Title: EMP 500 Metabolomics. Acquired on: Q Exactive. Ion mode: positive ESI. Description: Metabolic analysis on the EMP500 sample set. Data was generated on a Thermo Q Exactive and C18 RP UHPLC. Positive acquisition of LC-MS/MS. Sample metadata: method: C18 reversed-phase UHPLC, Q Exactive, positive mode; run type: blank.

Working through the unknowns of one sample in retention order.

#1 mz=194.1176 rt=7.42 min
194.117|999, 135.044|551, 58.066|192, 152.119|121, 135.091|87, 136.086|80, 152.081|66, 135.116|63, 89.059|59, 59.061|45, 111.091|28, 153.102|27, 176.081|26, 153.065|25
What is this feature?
Precursor loses C3H9N to 135.044. C11H16NO2+; most likely C11H15NO2 as [M+H]+. No structure assigned. This scan alone may not settle the call.

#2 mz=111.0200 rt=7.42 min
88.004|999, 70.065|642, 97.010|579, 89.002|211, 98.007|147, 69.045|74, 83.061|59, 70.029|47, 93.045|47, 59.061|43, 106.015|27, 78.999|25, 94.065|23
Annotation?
Unknown.

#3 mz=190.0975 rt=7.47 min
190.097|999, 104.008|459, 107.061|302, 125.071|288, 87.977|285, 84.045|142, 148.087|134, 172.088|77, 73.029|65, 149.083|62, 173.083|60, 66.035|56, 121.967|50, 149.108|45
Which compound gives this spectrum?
Precursor loses H2O to 172.088, C2H2O to 148.087. Best ion formula, uncertain: C10H12N3O+.
Candidates for C10H11N3O [M+H]+, with the chance of each: Cc1cc(C)n2c(=O)cc(C)nc2n1 (in silico) (11%); other (89%)

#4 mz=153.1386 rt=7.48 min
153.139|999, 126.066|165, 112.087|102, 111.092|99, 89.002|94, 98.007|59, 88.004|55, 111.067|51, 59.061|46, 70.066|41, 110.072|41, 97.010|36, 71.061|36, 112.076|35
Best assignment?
Precursor loses C3H6 to 111.092. Best ion formula, uncertain: C9H17N2+.

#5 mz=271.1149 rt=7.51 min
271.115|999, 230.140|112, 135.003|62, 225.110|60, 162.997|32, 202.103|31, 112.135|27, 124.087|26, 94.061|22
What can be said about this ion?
Reads as inorganic or metal-containing ion. This scan alone may not settle the call.

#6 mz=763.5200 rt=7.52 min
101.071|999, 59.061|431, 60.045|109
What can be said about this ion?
Fragments with one fitting formula: 101.071 C4H9N2O+, 60.045 C2H6NO+, 59.061 C2H7N2+.

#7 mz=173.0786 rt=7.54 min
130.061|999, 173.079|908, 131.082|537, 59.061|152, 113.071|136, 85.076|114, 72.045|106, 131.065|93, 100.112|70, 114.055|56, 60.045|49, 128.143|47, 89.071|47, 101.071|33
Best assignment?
Fragments with one fitting formula: 131.082 C5H11N2O2+, 114.055 C5H8NO2+, 113.071 C5H9N2O+.

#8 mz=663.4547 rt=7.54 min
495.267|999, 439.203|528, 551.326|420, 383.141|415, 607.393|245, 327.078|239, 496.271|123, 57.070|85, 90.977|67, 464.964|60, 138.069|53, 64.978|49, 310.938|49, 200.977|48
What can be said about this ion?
Precursor loses C4H8 to 607.393. Fragments with one fitting formula: 57.070 C4H9+.

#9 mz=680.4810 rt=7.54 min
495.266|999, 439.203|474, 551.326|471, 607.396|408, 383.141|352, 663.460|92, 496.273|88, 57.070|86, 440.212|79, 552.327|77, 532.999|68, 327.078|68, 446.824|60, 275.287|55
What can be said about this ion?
Likely Tris(2,4-di-tert-butylphenyl)phosphate, CC(C)(C)c1ccc(OP(=O)(Oc2ccc(C(C)(C)C)cc2C(C)(C)C)Oc2ccc(C(C)(C)C)cc2C(C)(C)C)c(C(C)(C)C)c1 (C42H63O4P, [M+NH4]+). Likely class: Organic phosphoric acids and derivatives.
Candidates for C42H63O4P [M+NH4]+, with the chance of each: Tris(2,4-di-tert-butylphenyl)phosphate, CC(C)(C)c1ccc(OP(=O)(Oc2ccc(C(C)(C)C)cc2C(C)(C)C)Oc2ccc(C(C)(C)C)cc2C(C)(C)C)c(C(C)(C)C)c1 (84%); other (16%)

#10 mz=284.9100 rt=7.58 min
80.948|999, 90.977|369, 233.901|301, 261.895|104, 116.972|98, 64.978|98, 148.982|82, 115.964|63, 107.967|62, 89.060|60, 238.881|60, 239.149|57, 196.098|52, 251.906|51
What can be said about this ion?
Reads as inorganic or metal-containing ion.

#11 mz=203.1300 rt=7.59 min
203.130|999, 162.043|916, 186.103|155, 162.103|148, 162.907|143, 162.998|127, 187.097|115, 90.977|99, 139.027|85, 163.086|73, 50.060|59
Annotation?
Precursor loses NH3 to 186.103. Best ion formula, uncertain: C11H15N4+. The call may need more than this one scan.

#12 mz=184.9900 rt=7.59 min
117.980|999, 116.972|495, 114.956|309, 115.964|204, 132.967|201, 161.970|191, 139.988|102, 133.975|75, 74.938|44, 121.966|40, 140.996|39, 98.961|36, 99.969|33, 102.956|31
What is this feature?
Reads as inorganic or metal-containing ion.

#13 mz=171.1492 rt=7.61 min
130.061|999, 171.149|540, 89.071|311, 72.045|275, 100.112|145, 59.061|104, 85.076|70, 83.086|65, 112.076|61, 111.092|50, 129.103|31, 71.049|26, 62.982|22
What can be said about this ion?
C9H19N2O+; most likely C9H18N2O as [M+H]+. No structure assigned.

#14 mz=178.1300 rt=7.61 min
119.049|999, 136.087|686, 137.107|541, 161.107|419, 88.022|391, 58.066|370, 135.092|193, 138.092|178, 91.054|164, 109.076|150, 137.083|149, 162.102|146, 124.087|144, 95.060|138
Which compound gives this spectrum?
Unassigned.

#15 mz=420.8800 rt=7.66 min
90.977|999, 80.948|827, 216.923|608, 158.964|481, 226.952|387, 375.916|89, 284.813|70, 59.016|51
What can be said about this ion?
Reads as inorganic or metal-containing ion.
